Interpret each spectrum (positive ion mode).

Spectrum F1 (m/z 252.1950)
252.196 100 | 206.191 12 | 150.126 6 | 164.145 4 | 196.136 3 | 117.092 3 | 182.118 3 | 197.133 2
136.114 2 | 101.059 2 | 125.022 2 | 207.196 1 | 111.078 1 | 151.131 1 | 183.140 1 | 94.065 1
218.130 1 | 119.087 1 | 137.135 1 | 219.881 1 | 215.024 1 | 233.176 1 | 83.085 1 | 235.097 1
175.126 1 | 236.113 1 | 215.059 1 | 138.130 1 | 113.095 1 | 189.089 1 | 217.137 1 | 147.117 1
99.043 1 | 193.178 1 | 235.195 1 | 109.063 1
The ion is C15H26NO2+. Retention time: 375 s.

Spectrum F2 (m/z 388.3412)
388.341 100 = C22H46NO4+ precursor | 283.263 44 = C18H35O2+ | 132.101 36 = C6H14NO2+ | 353.269 9 | 201.149 6 = C11H21O3+ | 284.269 6 | 150.111 3 | 121.102 3 = C9H13+
355.265 3 | 179.123 3 | 229.141 3 | 137.102 2 | 279.231 2 | 327.236 2 | 311.260 2 = C19H35O3+ | 261.182 2
353.329 2 | 351.226 2 | 267.124 2 | 220.165 2 | 233.222 2 | 371.153 2 | 181.050 2 | 277.191 2
332.746 2 | 149.097 2 | 348.193 2 | 249.140 2 | 133.103 2 | 225.077 2 | 307.213 2 | 155.109 2
105.072 2 | 141.090 2 | 212.206 2 | 288.098 2
Tentative composition C22H46NO4+. Likely class: Fatty Acyls. Estimated probability 0.60. Retention time: 373 s.

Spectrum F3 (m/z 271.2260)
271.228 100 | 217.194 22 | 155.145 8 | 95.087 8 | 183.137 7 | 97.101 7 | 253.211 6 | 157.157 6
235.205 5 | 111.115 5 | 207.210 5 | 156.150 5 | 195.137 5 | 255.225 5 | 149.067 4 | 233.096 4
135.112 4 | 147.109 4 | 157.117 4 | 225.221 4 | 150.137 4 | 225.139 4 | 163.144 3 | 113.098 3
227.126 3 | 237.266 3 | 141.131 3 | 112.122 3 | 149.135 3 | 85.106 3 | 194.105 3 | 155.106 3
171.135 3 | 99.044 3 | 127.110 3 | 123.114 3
The ion is C16H31O3+. Retention time: 371 s.

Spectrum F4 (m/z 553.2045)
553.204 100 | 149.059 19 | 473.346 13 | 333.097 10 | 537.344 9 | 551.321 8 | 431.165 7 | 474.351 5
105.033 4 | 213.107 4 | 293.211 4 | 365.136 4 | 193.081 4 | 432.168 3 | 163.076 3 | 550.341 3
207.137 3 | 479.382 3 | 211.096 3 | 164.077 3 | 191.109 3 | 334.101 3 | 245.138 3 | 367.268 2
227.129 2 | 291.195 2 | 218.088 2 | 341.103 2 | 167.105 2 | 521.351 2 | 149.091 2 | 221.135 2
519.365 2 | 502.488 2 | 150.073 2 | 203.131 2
Tentative composition C28H34NaO10+. Retention time: 380 s.

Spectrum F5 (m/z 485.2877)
313.273 100 = C19H37O3+ | 314.275 32 | 449.273 17 | 485.286 16 = C22H46O9P+ precursor | 245.139 13 = C12H21O5+ | 189.121 11 | 483.280 11 | 465.321 10
469.313 10 | 247.057 10 = C6H16O8P+ | 467.279 8 = C22H44O8P+ | 155.013 7 | 483.323 7 | 137.095 7 = C9H13O+ | 161.128 6 | 229.171 6
227.127 6 = C12H19O4+ | 466.338 5 | 451.311 5 | 281.183 5 | 315.276 5 | 203.136 5 | 403.220 5 | 107.131 5
123.117 5 = C9H15+ | 213.151 5 | 468.354 5 | 329.211 5 = C14H34O6P+ | 482.389 4 | 173.031 4 | 291.162 4 | 411.242 4
355.161 4 | 157.098 4 | 293.199 4 | 297.220 4 = C14H34O4P+
Probably LPG 16:0, C22H45O9P, as [M+H]+. Estimated probability 0.75. Retention time: 373 s.

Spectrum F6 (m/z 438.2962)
438.297 100 = C21H45NO6P+ precursor | 266.284 48 = C18H36N+ | 419.184 12 | 267.288 7 | 284.297 7 | 155.008 5 | 364.260 5 = C18H39NO4P+ | 267.155 4
436.278 4 | 153.089 4 | 421.331 4 | 253.196 4 | 266.216 4 | 177.157 4 | 401.166 4 | 421.288 3
289.749 3 | 97.063 3 | 187.109 3 | 319.227 3 = C20H31O3+ | 419.332 3 | 139.116 3 | 371.192 3 | 269.173 3
117.089 3 | 167.140 3 | 240.128 3 | 124.017 3 | 103.074 3 = C5H11O2+ | 195.173 3 = C13H23O+ | 353.266 3 | 123.080 3 = C8H11O+
98.986 3 | 423.336 3 | 252.045 3 | 365.148 3
Probably LPE O-16:1, C21H44NO6P, as [M+H]+. Estimated probability 0.75. Retention time: 374 s.

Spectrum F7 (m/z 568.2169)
149.060 100 = C9H9O2+ | 341.102 56 = C19H17O6+ | 193.086 42 = C11H13O3+ | 365.135 21 | 105.034 18 = C7H5O+ | 150.064 15 | 565.294 13 | 342.104 12
565.367 12 | 565.332 9 | 566.312 9 | 568.214 8 = C30H34NO10+ precursor | 227.127 8 = C12H19O4+ | 566.285 7 | 211.169 6 = C13H23O2+ | 194.090 6
295.219 6 | 399.240 5 | 225.112 5 = C12H17O4+ | 281.135 4 | 359.121 4 | 181.123 4 = C11H17O2+ | 241.156 4 | 365.192 4 = C27H25O+
125.095 4 = C8H13O+ | 184.074 4 | 566.397 4 | 279.235 4 | 549.363 4 | 111.080 4 | 227.173 4 | 235.139 4
366.144 4 | 521.284 4 | 553.326 3 | 199.182 3
C30H34NO10+; most likely C30H30O10 as [M+NH4]+. No structure assigned. Likely class: Benzene and substituted derivatives. A better scan would help confirm this. Estimated probability 0.92. Retention time: 376 s.
Ranked candidates for C30H30O10 [M+NH4]+: O=C(OCCOCCOC(=O)c1ccccc1C(=O)OCCOCCOC(=O)c1ccccc1)c1ccccc1 (in silico), p=14% | O=C(OCCOCCOC(=O)c1ccc(C(=O)OCCOCCOC(=O)c2ccccc2)cc1)c1ccccc1 (in silico), p=5% | not listed, p=81%

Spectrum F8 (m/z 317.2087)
317.209 100 = C20H29O3+ precursor | 149.059 28 = C9H9O2+ | 150.062 8 | 245.225 7 = C18H29+ | 263.241 7 | 193.160 4 = C13H21O+ | 105.033 4 = C7H5O+ | 107.070 3 = C4H11O3+
97.101 3 = C7H13+ | 179.178 3 = C13H23+ | 95.084 3 | 199.172 3 | 315.174 3 | 149.134 3 | 197.189 2 = C13H25O+ | 109.101 2 = C8H13+
151.145 2 | 152.119 2 | 264.251 2 | 240.238 2 | 211.169 2 = C13H23O2+ | 123.083 2 | 123.117 2 = C9H15+ | 188.138 2
271.910 2 | 177.162 2 = C13H21+ | 155.104 2 | 165.125 2 | 124.117 2 | 185.157 2 | 153.090 2 | 265.154 2
139.112 2 = C9H15O+ | 191.141 2 = C13H19O+ | 167.106 2 = C10H15O2+ | 251.239 2
Tentative composition C20H29O3+. A better scan would help confirm this. Estimated probability 0.81. Retention time: 383 s.

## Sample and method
Study organism: Homo sapiens
Mass spectrometer: maXis
Preparation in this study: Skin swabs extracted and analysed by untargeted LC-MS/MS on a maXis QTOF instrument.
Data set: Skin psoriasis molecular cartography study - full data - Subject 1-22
